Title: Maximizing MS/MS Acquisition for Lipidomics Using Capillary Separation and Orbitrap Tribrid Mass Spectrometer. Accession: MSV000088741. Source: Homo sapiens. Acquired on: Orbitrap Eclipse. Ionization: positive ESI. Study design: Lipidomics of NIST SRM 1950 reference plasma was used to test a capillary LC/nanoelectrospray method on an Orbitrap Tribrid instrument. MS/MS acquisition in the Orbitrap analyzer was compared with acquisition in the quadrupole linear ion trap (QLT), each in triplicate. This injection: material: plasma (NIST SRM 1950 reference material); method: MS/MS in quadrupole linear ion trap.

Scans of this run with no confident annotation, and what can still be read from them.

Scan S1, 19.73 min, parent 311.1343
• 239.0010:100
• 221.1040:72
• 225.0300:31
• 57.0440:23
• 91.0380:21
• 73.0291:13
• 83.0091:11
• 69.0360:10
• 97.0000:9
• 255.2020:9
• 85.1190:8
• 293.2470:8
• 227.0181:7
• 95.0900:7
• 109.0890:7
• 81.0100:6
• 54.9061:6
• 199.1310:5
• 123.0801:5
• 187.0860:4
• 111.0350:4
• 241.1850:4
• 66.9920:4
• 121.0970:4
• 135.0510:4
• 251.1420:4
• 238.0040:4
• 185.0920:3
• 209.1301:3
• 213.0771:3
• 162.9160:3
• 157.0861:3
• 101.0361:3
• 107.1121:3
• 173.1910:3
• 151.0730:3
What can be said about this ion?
Reads as siloxane background ion. A better scan would help confirm this. Estimated probability 0.93.

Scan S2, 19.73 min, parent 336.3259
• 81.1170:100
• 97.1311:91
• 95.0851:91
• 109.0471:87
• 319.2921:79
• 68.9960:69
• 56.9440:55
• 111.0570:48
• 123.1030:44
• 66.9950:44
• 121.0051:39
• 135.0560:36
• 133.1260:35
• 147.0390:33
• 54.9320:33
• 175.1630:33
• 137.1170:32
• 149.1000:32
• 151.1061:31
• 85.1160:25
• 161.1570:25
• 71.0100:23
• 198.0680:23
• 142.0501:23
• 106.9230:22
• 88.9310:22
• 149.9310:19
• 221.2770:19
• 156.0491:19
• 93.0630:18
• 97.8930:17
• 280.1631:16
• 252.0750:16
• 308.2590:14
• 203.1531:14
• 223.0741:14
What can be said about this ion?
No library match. No confident formula.

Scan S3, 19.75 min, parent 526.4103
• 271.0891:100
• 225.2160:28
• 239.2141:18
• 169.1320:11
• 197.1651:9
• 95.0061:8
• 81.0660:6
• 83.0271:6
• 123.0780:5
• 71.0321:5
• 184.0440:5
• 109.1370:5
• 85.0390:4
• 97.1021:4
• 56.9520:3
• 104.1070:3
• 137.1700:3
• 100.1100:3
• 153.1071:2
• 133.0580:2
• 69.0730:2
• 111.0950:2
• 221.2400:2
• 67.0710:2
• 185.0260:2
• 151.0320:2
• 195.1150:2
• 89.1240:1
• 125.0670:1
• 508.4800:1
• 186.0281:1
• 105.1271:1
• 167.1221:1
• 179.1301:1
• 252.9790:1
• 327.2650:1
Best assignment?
The ion is C30H56NO6+. A better scan would help confirm this. Much of the strong signal is not assigned to this ion.

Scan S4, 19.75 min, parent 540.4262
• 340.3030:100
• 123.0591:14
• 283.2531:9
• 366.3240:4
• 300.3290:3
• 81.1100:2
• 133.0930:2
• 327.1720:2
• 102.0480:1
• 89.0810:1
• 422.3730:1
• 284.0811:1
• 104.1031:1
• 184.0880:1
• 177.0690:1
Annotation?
Tentative composition C31H58NO6+. A better scan would help confirm this.

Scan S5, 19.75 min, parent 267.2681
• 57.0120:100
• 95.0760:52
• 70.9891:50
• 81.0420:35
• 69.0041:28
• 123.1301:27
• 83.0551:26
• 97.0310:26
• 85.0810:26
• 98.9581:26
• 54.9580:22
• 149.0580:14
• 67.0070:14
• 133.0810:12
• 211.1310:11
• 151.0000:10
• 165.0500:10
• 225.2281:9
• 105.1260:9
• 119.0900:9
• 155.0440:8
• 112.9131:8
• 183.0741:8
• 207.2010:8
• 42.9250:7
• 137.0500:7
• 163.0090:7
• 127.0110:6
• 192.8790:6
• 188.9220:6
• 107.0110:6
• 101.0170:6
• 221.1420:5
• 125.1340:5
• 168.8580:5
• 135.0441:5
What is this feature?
The ion is C18H35O+. A better scan would help confirm this. Much of the strong signal is not assigned to this ion.

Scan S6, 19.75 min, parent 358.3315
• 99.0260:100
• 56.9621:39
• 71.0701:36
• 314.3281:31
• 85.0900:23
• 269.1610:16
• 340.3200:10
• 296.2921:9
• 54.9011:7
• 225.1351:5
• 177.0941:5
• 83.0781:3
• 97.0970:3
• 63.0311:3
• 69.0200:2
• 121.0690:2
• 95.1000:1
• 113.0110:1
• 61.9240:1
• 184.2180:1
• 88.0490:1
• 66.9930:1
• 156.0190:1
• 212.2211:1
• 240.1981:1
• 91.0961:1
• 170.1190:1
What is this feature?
Tentative composition C21H44NO3+. Much of the strong signal is not assigned to this ion.

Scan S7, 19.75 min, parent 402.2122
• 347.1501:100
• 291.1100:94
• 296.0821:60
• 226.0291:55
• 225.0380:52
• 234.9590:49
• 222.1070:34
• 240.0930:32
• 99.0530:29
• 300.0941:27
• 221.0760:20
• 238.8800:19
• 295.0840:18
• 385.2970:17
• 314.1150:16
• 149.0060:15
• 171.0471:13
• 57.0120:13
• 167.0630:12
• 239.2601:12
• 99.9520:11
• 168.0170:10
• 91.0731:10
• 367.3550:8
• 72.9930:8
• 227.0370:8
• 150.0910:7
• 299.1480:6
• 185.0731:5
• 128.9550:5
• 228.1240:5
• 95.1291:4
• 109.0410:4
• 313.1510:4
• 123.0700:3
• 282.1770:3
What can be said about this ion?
Reads as siloxane background ion. A better scan would help confirm this. Estimated probability 0.93.

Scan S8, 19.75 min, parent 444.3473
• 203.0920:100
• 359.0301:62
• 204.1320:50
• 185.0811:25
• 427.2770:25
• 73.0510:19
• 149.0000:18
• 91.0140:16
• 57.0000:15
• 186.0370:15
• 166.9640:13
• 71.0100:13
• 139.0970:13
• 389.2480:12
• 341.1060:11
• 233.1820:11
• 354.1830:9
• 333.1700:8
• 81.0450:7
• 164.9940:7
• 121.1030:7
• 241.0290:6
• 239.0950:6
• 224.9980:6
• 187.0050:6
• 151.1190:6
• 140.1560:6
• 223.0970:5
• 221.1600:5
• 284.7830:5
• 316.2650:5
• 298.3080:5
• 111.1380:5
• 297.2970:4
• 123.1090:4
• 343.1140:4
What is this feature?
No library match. No confident formula.

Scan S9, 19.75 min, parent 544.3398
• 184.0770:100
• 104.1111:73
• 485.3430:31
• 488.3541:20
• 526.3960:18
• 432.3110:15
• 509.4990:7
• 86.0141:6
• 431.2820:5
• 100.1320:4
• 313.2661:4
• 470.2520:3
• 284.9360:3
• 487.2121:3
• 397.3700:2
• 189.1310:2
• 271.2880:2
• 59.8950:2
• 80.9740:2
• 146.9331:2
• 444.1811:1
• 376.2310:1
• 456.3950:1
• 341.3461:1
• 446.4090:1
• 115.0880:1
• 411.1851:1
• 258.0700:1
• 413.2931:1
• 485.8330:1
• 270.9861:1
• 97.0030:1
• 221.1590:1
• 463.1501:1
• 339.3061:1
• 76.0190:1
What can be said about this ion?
C28H51NO7P+; most likely C28H50NO7P as [M+H]+. No structure assigned.

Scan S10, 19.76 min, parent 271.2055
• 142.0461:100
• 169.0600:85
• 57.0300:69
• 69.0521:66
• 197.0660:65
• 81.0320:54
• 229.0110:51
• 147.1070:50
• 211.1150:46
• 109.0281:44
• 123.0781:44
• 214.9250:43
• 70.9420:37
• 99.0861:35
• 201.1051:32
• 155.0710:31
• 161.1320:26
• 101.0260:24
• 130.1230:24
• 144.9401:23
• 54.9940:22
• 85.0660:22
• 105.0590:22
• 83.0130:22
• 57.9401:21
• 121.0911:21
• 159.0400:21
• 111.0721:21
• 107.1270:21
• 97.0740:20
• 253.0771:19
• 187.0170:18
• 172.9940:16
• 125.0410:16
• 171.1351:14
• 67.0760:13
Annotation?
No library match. No confident formula.

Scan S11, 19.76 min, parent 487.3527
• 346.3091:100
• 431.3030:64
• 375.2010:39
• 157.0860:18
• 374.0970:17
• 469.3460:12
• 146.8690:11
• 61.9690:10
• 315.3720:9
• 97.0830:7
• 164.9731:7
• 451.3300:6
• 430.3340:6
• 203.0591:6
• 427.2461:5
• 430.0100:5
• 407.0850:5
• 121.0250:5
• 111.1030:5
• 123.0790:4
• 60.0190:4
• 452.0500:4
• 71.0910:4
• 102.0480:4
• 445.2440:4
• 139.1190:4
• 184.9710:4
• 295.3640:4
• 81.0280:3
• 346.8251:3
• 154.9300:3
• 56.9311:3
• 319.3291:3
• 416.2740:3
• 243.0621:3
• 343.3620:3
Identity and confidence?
Tentative composition C29H47N2O4+.

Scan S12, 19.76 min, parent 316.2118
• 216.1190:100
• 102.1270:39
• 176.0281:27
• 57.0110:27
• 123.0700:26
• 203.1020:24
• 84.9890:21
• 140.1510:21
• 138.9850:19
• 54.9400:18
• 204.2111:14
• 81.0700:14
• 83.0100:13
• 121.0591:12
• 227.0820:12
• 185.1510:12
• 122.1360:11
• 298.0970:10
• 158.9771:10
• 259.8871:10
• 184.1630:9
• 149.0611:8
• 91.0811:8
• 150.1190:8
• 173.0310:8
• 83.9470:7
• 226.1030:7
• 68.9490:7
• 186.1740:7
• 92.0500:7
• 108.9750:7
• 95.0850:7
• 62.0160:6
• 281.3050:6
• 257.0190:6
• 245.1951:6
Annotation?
Tentative composition C16H30NO5+. Much of the strong signal is not assigned to this ion.

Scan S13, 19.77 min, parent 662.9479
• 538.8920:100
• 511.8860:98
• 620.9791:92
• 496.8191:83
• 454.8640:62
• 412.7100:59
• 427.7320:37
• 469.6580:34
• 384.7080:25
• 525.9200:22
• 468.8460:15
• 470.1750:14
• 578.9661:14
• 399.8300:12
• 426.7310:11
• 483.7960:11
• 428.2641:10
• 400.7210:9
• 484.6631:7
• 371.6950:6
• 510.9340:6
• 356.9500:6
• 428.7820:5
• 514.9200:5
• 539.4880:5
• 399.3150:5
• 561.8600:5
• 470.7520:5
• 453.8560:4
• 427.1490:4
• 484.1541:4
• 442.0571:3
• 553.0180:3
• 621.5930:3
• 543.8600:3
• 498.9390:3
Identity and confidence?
Reads as inorganic or metal-containing ion. Estimated probability 0.65.

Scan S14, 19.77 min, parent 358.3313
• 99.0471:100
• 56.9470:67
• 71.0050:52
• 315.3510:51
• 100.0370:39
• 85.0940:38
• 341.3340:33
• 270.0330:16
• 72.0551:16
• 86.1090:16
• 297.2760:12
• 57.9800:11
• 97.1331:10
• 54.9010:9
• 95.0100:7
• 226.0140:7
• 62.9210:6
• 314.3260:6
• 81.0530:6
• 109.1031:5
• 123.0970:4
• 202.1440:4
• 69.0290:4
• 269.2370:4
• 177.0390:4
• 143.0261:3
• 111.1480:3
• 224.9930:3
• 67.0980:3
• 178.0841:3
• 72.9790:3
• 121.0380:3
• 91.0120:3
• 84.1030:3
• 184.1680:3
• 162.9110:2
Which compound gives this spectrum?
The ion is C21H44NO3+. A better scan would help confirm this. Much of the strong signal is not assigned to this ion.

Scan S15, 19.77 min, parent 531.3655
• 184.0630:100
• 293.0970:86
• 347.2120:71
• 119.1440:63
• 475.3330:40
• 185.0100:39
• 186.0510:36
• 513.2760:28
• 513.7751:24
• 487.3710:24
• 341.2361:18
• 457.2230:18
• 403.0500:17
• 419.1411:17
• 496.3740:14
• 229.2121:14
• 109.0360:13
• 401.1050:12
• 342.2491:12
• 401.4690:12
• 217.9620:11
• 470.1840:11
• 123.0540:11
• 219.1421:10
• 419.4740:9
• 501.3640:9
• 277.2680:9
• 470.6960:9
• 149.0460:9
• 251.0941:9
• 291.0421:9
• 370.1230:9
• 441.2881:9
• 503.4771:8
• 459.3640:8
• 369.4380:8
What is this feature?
Tentative composition C30H52NaO6+. Another ion of the same compound would help confirm this.

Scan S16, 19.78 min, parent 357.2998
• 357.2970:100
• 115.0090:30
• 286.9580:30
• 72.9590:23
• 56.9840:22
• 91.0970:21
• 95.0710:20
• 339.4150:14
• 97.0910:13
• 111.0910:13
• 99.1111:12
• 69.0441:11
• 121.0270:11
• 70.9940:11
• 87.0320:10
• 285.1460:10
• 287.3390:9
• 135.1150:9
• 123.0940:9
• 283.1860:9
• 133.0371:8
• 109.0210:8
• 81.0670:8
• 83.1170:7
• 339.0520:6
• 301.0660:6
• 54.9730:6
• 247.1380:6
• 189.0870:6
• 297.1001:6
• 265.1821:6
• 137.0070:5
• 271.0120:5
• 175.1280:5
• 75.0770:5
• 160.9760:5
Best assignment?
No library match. No confident formula.
